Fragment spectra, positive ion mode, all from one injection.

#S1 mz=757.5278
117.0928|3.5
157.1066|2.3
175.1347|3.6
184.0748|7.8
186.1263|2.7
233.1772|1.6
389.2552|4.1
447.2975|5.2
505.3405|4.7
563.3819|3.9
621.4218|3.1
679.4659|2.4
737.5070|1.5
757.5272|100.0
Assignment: Tentative composition C42H75N2NaO6P+. This ion alone may not settle the call. Elutes at 9.5 min.
Peak assignments: 184.0748 C12H10NO+; 186.1263 C11H17NNa+; 757.5272 precursor

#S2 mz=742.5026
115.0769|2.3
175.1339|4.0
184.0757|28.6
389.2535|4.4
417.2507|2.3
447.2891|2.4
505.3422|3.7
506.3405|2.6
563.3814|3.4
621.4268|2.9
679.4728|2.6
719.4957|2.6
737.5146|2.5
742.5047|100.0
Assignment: Tentative formulas, best first: C40H73NO9P+ 0.19. Elutes at 9.6 min.

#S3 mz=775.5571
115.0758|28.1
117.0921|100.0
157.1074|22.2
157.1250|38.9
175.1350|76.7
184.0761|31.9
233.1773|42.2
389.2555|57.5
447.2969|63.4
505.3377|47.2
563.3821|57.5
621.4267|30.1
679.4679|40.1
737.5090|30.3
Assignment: Low-mass fragments fit 117.0921 C6H13O2+, 115.0758 C6H11O2+. Elutes at 9.6 min.

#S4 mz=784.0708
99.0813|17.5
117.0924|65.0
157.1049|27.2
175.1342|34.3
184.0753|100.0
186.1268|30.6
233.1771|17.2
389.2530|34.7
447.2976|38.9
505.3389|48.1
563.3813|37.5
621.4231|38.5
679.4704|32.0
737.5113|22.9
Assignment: Low-mass fragments fit 99.0813 C6H11O+. Elutes at 9.6 min.

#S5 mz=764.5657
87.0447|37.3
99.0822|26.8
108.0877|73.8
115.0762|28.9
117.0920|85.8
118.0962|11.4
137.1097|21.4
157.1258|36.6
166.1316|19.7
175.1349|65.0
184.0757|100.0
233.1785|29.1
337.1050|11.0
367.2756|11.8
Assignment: Low-mass fragments fit 117.0920 C6H13O2+, 115.0762 C6H11O2+, 87.0447 C4H7O2+. Elutes at 9.6 min.

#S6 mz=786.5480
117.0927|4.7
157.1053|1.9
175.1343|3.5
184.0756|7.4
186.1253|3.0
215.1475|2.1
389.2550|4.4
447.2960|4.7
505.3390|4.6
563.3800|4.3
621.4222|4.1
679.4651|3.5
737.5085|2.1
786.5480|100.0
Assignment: Unknown. Elutes at 9.6 min.

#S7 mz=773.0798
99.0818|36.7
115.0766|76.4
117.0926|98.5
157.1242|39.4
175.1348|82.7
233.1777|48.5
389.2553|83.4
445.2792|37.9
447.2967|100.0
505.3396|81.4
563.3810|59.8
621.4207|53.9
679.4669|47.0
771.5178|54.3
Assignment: No confident match or formula. Elutes at 9.7 min.

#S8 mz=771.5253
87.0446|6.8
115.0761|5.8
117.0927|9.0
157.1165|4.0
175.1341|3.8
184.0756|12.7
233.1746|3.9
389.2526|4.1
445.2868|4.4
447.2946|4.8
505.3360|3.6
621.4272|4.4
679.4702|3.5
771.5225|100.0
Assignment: Low-mass fragments fit 115.0761 C6H11O2+, 87.0446 C4H7O2+. Elutes at 9.8 min.

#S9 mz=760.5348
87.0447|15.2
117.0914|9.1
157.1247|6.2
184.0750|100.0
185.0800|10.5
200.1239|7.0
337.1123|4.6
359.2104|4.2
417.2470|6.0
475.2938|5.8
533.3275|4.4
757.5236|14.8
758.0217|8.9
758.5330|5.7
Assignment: Low-mass fragments fit 117.0914 C6H13O2+, 87.0447 C4H7O2+. Elutes at 9.8 min.

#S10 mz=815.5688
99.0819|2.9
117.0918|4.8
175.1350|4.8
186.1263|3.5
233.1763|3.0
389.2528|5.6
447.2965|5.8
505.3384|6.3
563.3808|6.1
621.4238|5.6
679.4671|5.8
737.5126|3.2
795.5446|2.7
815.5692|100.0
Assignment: Low-mass fragments fit 117.0918 C6H13O2+. Elutes at 9.8 min.

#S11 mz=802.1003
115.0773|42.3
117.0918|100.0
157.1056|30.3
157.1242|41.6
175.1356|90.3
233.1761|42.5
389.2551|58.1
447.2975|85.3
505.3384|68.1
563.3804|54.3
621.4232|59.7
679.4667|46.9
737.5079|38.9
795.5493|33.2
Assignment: Low-mass fragments fit 117.0918 C6H13O2+. Elutes at 9.8 min.

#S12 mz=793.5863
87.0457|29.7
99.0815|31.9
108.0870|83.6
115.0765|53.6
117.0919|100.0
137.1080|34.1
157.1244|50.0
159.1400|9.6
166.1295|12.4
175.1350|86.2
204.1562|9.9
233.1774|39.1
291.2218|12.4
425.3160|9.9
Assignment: Low-mass fragments fit 137.1080 C8H13N2+, 117.0919 C6H13O2+, 99.0815 C6H11O+. Elutes at 9.9 min.

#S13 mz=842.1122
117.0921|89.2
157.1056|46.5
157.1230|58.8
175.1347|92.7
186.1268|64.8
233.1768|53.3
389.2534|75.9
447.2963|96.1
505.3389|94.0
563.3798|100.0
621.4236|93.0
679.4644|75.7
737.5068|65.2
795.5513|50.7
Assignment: Low-mass fragments fit 157.1230 C9H17O2+, 117.0921 C6H13O2+. Elutes at 10.1 min.

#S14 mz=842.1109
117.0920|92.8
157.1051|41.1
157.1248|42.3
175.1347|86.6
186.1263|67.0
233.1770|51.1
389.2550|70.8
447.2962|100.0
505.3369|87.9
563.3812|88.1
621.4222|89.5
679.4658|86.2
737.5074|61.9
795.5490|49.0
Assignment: Low-mass fragments fit 117.0920 C6H13O2+. Elutes at 10.1 min.

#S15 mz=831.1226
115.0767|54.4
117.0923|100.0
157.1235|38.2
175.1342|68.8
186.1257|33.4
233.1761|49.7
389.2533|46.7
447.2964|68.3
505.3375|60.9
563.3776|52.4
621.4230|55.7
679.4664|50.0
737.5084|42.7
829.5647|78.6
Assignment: Unknown. Elutes at 10.1 min.

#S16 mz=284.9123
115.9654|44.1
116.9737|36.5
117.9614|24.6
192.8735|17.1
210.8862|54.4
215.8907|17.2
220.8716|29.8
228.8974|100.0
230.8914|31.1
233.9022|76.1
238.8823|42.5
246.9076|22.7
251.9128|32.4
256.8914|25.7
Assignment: Reads as inorganic or metal-containing ion. Elutes at 10.2 min.

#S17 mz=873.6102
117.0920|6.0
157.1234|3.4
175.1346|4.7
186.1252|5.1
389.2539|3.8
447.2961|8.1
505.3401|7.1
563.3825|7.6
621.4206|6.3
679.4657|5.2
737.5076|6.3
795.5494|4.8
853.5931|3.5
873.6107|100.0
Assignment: Low-mass fragments fit 157.1234 C9H17O2+, 117.0920 C6H13O2+. Elutes at 10.3 min.

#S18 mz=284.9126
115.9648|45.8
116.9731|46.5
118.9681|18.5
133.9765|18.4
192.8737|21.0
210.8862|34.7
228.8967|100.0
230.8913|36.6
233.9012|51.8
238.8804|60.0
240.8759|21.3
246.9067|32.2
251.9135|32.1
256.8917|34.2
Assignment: Reads as inorganic or metal-containing ion. Elutes at 10.3 min.

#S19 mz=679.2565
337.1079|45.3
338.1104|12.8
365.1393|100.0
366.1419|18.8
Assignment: Tentative formulas, best first: C33H43O15+ 0.43; C31H44NaO15+ 0.13. Elutes at 10.4 min.

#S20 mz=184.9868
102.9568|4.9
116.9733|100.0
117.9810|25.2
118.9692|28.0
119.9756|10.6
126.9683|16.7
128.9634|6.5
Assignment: Reads as inorganic or metal-containing ion. Elutes at 10.4 min.

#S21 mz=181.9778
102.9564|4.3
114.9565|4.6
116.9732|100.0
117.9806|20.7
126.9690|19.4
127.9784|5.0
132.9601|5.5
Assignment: Reads as inorganic or metal-containing ion. Elutes at 10.4 min.

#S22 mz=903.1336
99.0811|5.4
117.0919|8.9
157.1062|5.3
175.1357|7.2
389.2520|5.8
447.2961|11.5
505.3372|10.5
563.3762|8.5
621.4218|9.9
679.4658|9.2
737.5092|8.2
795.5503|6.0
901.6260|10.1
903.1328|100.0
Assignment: Low-mass fragments fit 117.0919 C6H13O2+, 99.0811 C6H11O+. Elutes at 10.5 min.

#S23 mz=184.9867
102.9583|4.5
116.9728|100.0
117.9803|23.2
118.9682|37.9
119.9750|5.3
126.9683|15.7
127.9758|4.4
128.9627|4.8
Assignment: Reads as inorganic or metal-containing ion. Elutes at 10.6 min.

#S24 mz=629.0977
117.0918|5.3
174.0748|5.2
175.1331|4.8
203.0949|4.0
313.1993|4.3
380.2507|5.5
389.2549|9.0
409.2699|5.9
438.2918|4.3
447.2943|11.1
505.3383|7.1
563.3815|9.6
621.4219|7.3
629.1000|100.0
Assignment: Low-mass fragments fit 117.0918 C6H13O2+. Elutes at 10.7 min.

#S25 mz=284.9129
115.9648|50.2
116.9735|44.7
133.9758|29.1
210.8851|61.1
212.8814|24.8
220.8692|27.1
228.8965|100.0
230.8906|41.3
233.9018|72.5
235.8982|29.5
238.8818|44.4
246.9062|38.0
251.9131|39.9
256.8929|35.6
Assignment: Reads as inorganic or metal-containing ion. Elutes at 10.9 min.

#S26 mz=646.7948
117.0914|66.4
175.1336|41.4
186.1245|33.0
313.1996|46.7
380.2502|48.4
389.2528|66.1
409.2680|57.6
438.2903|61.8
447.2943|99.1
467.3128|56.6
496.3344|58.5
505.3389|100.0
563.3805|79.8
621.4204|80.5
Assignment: Low-mass fragments fit 117.0914 C6H13O2+. Elutes at 11.0 min.

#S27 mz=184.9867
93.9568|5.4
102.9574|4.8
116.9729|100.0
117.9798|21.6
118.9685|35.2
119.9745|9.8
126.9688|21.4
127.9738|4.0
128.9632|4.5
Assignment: Reads as inorganic or metal-containing ion. Elutes at 11.1 min.

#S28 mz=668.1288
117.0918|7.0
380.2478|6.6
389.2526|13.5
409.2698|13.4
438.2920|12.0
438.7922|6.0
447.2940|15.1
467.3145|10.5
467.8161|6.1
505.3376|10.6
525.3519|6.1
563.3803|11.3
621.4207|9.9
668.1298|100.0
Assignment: Low-mass fragments fit 117.0918 C6H13O2+. Elutes at 11.3 min.

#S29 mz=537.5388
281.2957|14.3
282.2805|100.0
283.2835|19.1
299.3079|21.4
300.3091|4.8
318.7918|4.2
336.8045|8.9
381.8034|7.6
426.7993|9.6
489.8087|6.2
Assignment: [M+H]+ of C34H68N2O2; a weak lead is N-[2-(hexadecanoylamino)ethyl]hexadecanamide, CCCCCCCCCCCCCCCC(=O)NCCNC(=O)CCCCCCCCCCCCCCC or something close to it. Likely class: Fatty Acyls. Elutes at 11.4 min.
Possible structures for C34H68N2O2 [M+H]+ (probability): N-[2-(hexadecanoylamino)ethyl]hexadecanamide, CCCCCCCCCCCCCCCC(=O)NCCNC(=O)CCCCCCCCCCCCCCC, p=66%; something else, p=34%
Peak assignments: 281.2957 C18H37N2+; 282.2805 C18H36NO+

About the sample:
Organism or sample type: Homo sapiens
MS platform: maXis
Study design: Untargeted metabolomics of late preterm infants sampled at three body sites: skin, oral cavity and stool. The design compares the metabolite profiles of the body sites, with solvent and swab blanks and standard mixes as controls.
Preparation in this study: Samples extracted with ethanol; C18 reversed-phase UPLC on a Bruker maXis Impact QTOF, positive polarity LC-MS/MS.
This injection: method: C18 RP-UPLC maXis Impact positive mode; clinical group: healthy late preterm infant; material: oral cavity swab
